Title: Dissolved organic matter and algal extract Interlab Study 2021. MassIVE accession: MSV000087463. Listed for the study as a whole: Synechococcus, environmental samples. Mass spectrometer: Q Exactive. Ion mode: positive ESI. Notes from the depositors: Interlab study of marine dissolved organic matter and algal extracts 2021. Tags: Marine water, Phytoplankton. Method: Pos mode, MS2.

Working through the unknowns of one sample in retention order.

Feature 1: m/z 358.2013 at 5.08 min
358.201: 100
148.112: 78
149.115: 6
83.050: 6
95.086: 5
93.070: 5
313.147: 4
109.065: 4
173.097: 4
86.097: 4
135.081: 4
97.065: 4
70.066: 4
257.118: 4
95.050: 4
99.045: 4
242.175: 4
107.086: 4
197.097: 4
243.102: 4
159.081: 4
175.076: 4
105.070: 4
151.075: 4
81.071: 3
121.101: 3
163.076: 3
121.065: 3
Tentative composition C21H28NO4+.
Peaks:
- 358.201 precursor
- 257.118 C16H17O3+
- 243.102 C15H15O3+
- 242.175 C13H24NO3+
- 197.097 C14H13O+
- 175.076 C11H11O2+
- 173.097 C12H13O+
- 163.076 C10H11O2+
- 159.081 C11H11O+
- 151.075 C9H11O2+
- 148.112 C10H14N+
- 135.081 C9H11O+
- 121.065 C8H9O+
- 109.065 C7H9O+
- 107.086 C8H11+
- 105.070 C8H9+
- 99.045 C5H7O2+
- 97.065 C6H9O+
- 95.086 C7H11+
- 95.050 C6H7O+
- 93.070 C7H9+
- 86.097 C5H12N+
- 83.050 C5H7O+
- 81.071 C6H9+
- 70.066 C4H8N+

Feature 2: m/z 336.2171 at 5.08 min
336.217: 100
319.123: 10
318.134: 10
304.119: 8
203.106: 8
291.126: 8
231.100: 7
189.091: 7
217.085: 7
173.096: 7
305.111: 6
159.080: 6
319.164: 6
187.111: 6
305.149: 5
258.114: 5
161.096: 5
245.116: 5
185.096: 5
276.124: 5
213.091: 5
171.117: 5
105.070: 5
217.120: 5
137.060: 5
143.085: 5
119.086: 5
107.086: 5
Tentative composition C19H30NO4+.

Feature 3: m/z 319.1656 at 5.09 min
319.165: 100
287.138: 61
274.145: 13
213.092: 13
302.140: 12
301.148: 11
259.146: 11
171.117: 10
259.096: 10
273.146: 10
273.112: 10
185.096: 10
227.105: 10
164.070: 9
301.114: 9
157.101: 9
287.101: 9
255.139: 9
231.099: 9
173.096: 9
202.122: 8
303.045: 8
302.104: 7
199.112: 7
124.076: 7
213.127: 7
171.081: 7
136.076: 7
Likely formula C17H22N2O4 ([M+H]+, ion C17H23N2O4+). This scan alone may not settle the call.
Peaks:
- 319.165 precursor
- 302.140 C17H20NO4+
- 274.145 C16H20NO3+
- 259.146 C15H19N2O2+
- 213.127 C15H17O+
- 213.092 C14H13O2+
- 202.122 C13H16NO+
- 199.112 C14H15O+
- 185.096 C13H13O+
- 173.096 C12H13O+
- 171.117 C13H15+
- 171.081 C12H11O+
- 164.070 C9H10NO2+
- 157.101 C12H13+
- 136.076 C8H10NO+
- 124.076 C7H10NO+

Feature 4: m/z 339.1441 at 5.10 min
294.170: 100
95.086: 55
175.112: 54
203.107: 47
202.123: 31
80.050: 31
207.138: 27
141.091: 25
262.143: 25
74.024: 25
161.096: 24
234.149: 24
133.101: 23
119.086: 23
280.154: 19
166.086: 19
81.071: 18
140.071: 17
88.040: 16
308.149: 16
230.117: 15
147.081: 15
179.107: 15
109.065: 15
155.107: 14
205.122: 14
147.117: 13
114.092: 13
Tentative composition C17H23O7+. Another ion of the same compound would help confirm this.
Peaks:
- 207.138 C13H19O2+
- 205.122 C13H17O2+
- 203.107 C13H15O2+
- 179.107 C11H15O2+
- 175.112 C12H15O+
- 161.096 C11H13O+
- 155.107 C9H15O2+
- 147.117 C11H15+
- 147.081 C10H11O+
- 141.091 C8H13O2+
- 119.086 C9H11+
- 109.065 C7H9O+
- 95.086 C7H11+
- 81.071 C6H9+

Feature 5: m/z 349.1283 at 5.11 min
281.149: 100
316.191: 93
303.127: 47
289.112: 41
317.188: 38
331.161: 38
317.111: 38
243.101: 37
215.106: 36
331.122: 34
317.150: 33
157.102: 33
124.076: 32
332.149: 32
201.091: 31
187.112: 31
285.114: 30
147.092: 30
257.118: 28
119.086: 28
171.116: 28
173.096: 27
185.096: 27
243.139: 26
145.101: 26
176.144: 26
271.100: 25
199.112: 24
Losses from the precursor: CH2O2 + H2O to 285.114, C6H8O6 to 173.096. By mass alone: 157.102 C12H13+, 147.092 C9H11N2+, 145.101 C11H13+, 124.076 C7H10NO+, 119.086 C9H11+.

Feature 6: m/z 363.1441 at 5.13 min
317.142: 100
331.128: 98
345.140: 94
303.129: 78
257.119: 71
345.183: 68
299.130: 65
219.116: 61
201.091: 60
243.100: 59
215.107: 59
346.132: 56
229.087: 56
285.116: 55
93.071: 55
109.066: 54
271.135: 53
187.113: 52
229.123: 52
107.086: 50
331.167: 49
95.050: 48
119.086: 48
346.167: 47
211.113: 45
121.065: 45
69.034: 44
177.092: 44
Likely formula C19H22O7 ([M+H]+, ion C19H23O7+).
Peaks:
- 229.123 C15H17O2+
- 229.087 C14H13O3+
- 215.107 C14H15O2+
- 211.113 C15H15O+
- 201.091 C13H13O2+
- 187.113 C13H15O+
- 177.092 C11H13O2+
- 121.065 C8H9O+
- 119.086 C9H11+
- 109.066 C7H9O+
- 107.086 C8H11+
- 95.050 C6H7O+
- 93.071 C7H9+
- 69.034 C4H5O+

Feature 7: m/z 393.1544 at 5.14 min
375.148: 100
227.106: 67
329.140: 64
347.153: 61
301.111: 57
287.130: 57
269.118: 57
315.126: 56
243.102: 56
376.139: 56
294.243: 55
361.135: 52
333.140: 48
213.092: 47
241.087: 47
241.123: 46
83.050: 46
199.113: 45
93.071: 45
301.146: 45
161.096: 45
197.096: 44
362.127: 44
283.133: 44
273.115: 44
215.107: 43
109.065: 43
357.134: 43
Ion formula C20H25O8+; adduct and structure open.
Peaks:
- 357.134 C20H21O6+
- 329.140 C19H21O5+
- 283.133 C18H19O3+
- 269.118 C17H17O3+
- 243.102 C15H15O3+
- 241.123 C16H17O2+
- 241.087 C15H13O3+
- 227.106 C15H15O2+
- 215.107 C14H15O2+
- 213.092 C14H13O2+
- 199.113 C14H15O+
- 197.096 C14H13O+
- 161.096 C11H13O+
- 109.065 C7H9O+
- 93.071 C7H9+
- 83.050 C5H7O+

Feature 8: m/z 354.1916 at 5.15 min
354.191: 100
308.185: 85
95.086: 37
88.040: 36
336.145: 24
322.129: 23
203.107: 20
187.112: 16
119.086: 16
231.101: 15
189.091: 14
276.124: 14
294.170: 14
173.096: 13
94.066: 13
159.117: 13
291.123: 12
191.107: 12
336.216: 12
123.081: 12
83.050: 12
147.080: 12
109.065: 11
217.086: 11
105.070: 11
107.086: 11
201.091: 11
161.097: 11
Ion formula C18H28NO6+; adduct and structure open.
Peaks:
- 354.191 precursor
- 294.170 C16H24NO4+
- 291.123 C16H19O5+
- 276.124 C15H18NO4+
- 203.107 C13H15O2+
- 191.107 C12H15O2+
- 189.091 C12H13O2+
- 187.112 C13H15O+
- 173.096 C12H13O+
- 161.097 C11H13O+
- 159.117 C12H15+
- 147.080 C10H11O+
- 119.086 C9H11+
- 109.065 C7H9O+
- 107.086 C8H11+
- 105.070 C8H9+
- 95.086 C7H11+
- 94.066 C6H8N+
- 88.040 C3H6NO2+
- 83.050 C5H7O+

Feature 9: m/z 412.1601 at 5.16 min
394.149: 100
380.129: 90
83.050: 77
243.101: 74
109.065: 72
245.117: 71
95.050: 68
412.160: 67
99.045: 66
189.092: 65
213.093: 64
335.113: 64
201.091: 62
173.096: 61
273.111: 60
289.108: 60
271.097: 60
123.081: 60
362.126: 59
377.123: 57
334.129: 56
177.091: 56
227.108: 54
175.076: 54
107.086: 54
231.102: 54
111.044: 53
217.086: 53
Tentative composition C19H26NO9+.
Peaks:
- 412.160 precursor
- 377.123 C19H21O8+
- 335.113 C17H19O7+
- 334.129 C17H20NO6+
- 289.108 C16H17O5+
- 271.097 C16H15O4+
- 231.102 C14H15O3+
- 227.108 C15H15O2+
- 217.086 C13H13O3+
- 201.091 C13H13O2+
- 189.092 C12H13O2+
- 177.091 C11H13O2+
- 175.076 C11H11O2+
- 173.096 C12H13O+
- 111.044 C6H7O2+
- 109.065 C7H9O+
- 107.086 C8H11+
- 99.045 C5H7O2+
- 95.050 C6H7O+
- 83.050 C5H7O+

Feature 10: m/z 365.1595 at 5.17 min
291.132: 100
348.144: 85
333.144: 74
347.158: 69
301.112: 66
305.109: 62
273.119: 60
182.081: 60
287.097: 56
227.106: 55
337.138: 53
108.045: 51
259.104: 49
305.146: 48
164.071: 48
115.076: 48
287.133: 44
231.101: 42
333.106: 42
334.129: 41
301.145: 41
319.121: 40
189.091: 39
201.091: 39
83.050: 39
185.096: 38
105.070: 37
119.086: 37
Likely formula C19H24O7 ([M+H]+, ion C19H25O7+).

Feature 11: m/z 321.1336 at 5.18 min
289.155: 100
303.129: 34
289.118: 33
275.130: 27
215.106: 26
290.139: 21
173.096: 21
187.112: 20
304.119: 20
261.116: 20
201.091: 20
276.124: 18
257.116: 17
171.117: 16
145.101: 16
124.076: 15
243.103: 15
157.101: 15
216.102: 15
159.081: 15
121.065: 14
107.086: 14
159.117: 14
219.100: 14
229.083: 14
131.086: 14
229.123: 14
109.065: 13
Losses from the precursor: CH2O2 to 275.130, C6H10O5 to 159.081, C6H8O6 to 145.101. By mass alone: 159.117 C12H15+, 157.101 C12H13+, 131.086 C10H11+, 124.076 C7H10NO+, 121.065 C8H9O+, 109.065 C7H9O+, 107.086 C8H11+.

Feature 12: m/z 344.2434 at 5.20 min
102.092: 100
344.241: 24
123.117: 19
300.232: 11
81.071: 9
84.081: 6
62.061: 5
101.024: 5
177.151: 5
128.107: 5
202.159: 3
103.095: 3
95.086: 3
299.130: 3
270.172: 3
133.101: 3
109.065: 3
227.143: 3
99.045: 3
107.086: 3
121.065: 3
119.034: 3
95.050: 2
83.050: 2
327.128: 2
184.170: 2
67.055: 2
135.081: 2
Likely formula C18H33NO5 ([M+H]+, ion C18H34NO5+).
Peaks:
- 344.241 precursor
- 128.107 C7H14NO+
- 123.117 C9H15+
- 102.092 C5H12NO+
- 101.024 C4H5O3+
- 84.081 C5H10N+
- 81.071 C6H9+
- 62.061 C2H8NO+

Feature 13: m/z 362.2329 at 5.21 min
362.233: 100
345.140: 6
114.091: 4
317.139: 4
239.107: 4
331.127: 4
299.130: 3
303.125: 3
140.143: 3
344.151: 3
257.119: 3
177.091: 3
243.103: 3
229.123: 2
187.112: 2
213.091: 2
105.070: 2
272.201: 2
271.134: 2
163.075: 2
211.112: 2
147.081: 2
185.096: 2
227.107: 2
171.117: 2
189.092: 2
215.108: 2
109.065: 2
Tentative composition C21H32NO4+. This scan alone may not settle the call.
Peaks:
- 362.233 precursor
- 272.201 C18H26NO+
- 229.123 C15H17O2+
- 215.108 C14H15O2+
- 189.092 C12H13O2+
- 187.112 C13H15O+
- 185.096 C13H13O+
- 177.091 C11H13O2+
- 171.117 C13H15+
- 163.075 C10H11O2+
- 147.081 C10H11O+
- 140.143 C9H18N+
- 114.091 C6H12NO+
- 109.065 C7H9O+
- 105.070 C8H9+

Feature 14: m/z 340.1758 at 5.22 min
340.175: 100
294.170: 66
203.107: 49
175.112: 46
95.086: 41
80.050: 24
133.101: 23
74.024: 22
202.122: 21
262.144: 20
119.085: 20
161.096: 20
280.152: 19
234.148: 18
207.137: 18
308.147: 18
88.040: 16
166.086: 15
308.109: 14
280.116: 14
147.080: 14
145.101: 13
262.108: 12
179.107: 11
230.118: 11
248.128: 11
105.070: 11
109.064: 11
Likely formula C17H25NO6 ([M+H]+, ion C17H26NO6+).
Peaks:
- 340.175 precursor
- 294.170 C16H24NO4+
- 262.144 C15H20NO3+
- 262.108 C14H16NO4+
- 230.118 C14H16NO2+
- 203.107 C13H15O2+
- 179.107 C11H15O2+
- 175.112 C12H15O+
- 161.096 C11H13O+
- 147.080 C10H11O+
- 145.101 C11H13+
- 119.085 C9H11+
- 109.064 C7H9O+
- 105.070 C8H9+
- 95.086 C7H11+
- 88.040 C3H6NO2+
- 80.050 C5H6N+
- 74.024 C2H4NO2+

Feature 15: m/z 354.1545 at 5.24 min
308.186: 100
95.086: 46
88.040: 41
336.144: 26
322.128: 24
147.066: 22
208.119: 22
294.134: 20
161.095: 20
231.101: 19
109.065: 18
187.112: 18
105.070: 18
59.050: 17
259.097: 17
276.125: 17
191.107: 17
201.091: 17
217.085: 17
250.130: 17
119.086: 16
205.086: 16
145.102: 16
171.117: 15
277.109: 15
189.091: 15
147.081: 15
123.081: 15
Tentative composition C17H24NO7+.
Peaks:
- 322.128 C16H20NO6+
- 294.134 C15H20NO5+
- 277.109 C15H17O5+
- 276.125 C15H18NO4+
- 259.097 C15H15O4+
- 250.130 C10H20NO6+
- 208.119 C8H18NO5+
- 205.086 C12H13O3+
- 201.091 C13H13O2+
- 191.107 C12H15O2+
- 189.091 C12H13O2+
- 187.112 C13H15O+
- 171.117 C13H15+
- 147.081 C10H11O+
- 147.066 C6H11O4+
- 145.102 C11H13+
- 119.086 C9H11+
- 109.065 C7H9O+
- 105.070 C8H9+
- 95.086 C7H11+
- 88.040 C3H6NO2+
- 59.050 C3H7O+
